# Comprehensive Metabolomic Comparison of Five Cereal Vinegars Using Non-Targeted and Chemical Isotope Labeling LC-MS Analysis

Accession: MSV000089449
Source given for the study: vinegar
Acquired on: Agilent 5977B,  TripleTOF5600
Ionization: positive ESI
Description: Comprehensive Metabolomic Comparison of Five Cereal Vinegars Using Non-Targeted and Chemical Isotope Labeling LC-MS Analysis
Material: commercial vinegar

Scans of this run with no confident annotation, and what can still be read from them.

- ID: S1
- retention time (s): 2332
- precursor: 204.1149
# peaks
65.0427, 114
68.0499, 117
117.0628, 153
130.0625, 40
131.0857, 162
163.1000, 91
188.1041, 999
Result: By mass alone: 131.0857 C10H11+, 68.0499 C4H6N+.

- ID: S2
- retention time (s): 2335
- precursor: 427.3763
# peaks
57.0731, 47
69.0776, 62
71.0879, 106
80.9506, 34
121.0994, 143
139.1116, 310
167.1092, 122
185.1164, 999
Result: C26H51O4+; most likely C26H50O4 as [M+H]+. No structure assigned. Likely class: Fatty Acyls. This scan alone may not settle the call. Confidence 0.93.
Annotated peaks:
  139.1116 C9H15O+
  185.1164 C10H17O3+
Chance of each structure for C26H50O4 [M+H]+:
  Dioctyl sebacate, CCCCCCCCOC(=O)CCCCCCCCC(=O)OCCCCCCCC 30%
  bis (2ethylhexyl) sebacate, CCCCC(CC)COC(=O)CCCCCCCCC(=O)OCC(CC)CCCC 13%
  bis(6-methylheptyl) decanedioate, CC(C)CCCCCOC(=O)CCCCCCCCC(=O)OCCCCCC(C)C 4%
  something else 53%

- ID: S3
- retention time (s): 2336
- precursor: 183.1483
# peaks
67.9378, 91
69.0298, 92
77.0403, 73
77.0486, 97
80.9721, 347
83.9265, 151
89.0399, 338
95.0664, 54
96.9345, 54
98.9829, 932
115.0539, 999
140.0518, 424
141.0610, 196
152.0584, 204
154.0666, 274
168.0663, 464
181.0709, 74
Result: Unknown.

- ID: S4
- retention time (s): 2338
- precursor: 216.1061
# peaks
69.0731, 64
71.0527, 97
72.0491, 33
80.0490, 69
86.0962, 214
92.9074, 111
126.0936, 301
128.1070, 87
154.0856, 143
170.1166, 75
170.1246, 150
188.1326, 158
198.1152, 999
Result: By mass alone: 86.0962 C5H12N+, 80.0490 C5H6N+. Often a marker: 86.0962 (leucine or isoleucine immonium); isomers are possible.

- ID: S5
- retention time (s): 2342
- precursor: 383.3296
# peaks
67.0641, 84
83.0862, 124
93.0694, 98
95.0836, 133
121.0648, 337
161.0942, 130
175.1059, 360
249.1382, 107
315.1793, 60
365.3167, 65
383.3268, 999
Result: By mass alone: 93.0694 C7H9+, 83.0862 C6H11+.

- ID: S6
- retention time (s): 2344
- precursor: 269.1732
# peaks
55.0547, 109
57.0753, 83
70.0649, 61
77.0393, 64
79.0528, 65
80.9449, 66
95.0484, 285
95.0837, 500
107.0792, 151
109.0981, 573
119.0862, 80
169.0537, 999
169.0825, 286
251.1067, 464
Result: Best ion formula, uncertain: C15H25O4+. This spectrum alone may not be enough to confirm it. Much of the strong signal is not assigned to this ion.

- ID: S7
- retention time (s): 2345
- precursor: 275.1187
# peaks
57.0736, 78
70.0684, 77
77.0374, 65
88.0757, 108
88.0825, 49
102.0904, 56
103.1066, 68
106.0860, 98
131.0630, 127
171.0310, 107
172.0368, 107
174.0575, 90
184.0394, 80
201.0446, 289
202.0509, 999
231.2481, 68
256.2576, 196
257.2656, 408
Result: By mass alone: 106.0860 C4H12NO2+, 88.0757 C4H10NO+.

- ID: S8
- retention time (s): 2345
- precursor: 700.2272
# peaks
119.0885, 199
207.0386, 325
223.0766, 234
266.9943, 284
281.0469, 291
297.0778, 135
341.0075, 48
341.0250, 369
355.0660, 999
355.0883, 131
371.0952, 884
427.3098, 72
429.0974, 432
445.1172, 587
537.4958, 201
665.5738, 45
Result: Reads as siloxane background ion. This scan alone may not settle the call. Confidence 0.90.

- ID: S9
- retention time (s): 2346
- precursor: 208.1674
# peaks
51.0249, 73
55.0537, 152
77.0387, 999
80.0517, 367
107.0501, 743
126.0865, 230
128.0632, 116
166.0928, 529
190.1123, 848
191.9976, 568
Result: By mass alone: 55.0537 C4H7+.

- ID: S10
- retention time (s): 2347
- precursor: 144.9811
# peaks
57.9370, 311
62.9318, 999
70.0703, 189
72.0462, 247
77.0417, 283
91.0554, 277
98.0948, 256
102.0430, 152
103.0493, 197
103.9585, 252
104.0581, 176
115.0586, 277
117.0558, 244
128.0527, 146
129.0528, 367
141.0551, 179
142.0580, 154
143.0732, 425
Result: Best ion formula, uncertain: C2H7ClO3P+. Much of the strong signal is not assigned to this ion.

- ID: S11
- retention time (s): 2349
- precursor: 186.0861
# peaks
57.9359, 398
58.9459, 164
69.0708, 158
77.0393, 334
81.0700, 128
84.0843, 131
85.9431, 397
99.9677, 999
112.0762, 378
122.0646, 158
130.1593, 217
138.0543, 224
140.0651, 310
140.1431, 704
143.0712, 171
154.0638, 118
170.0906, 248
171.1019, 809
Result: By mass alone: 112.0762 C6H10NO+.

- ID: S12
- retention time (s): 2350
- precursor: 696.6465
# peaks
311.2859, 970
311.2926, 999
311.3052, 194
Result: Composition C43H86NO5+; not identified further.

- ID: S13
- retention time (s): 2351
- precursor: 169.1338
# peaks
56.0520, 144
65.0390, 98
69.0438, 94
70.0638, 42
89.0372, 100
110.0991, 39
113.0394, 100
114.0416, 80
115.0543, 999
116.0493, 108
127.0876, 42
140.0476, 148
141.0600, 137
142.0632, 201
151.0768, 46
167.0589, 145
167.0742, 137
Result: By mass alone: 69.0438 C3H5N2+, 65.0390 C5H5+.

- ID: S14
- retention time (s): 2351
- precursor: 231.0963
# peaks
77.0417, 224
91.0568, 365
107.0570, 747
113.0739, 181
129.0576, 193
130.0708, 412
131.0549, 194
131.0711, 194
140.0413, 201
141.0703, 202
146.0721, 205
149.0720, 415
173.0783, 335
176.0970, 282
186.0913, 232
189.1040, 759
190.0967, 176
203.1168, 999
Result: By mass alone: 141.0703 C11H9+, 131.0711 C6H11O3+.

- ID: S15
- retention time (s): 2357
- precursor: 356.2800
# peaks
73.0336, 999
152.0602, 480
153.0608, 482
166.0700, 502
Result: Best ion formula, uncertain: C20H38NO4+. This scan alone may not settle the call.

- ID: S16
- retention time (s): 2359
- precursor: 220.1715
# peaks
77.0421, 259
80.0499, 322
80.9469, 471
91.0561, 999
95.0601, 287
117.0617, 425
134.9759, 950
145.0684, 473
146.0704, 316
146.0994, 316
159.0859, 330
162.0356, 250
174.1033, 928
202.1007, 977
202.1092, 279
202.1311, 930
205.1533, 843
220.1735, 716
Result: By mass alone: 80.0499 C5H6N+.

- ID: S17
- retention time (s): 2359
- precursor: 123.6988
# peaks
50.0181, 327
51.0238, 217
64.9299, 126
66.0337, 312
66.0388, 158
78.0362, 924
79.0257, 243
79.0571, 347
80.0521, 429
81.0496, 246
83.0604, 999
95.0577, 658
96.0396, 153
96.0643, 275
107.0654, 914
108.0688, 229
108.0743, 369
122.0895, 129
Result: Unknown.

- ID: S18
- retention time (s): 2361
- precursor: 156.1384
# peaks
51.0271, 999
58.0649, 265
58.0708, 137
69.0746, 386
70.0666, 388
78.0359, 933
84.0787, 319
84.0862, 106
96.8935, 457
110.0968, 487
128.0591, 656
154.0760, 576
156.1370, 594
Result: Precursor loses C2H6O to 110.0968. By mass alone: 110.0968 C7H12N+, 58.0649 C3H8N+.

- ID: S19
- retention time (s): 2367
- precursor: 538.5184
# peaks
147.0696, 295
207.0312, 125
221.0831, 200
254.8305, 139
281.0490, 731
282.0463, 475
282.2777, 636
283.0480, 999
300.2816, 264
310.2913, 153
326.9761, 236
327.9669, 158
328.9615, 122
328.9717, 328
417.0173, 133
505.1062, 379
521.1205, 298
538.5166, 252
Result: Best ion formula, uncertain: C34H68NO3+. Much of the strong signal is not assigned to this ion.

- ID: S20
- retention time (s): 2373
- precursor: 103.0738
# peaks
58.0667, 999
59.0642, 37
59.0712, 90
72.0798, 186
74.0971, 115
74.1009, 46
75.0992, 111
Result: No confident match or formula.

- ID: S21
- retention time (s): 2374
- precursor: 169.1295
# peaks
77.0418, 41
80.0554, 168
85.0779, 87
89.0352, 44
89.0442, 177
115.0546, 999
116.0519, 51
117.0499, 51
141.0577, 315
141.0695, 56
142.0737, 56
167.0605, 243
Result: No annotation.

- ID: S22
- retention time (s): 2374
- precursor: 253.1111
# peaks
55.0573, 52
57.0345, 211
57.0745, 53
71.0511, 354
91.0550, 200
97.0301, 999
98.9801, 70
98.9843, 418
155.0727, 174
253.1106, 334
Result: By mass alone: 91.0550 C7H7+, 57.0345 C3H5O+. Often a marker: 91.0550 (benzyl or tropylium); isomers are possible.

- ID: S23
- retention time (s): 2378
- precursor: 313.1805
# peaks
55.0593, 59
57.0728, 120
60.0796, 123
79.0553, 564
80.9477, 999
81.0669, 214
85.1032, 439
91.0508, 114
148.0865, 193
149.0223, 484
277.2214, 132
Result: By mass alone: 148.0865 C8H10N3+, 79.0553 C6H7+.

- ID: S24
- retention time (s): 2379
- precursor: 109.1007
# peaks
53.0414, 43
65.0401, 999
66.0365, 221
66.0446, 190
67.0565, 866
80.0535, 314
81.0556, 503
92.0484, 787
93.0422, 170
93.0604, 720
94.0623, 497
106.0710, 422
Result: Best ion formula, uncertain: C8H13+. This spectrum alone may not be enough to confirm it. Much of the strong signal is not assigned to this ion.

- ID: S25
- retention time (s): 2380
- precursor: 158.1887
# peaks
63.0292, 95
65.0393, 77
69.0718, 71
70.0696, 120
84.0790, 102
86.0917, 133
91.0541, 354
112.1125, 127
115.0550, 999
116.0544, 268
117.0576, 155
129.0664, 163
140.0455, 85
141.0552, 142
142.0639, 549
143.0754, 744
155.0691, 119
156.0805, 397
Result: Unassigned.
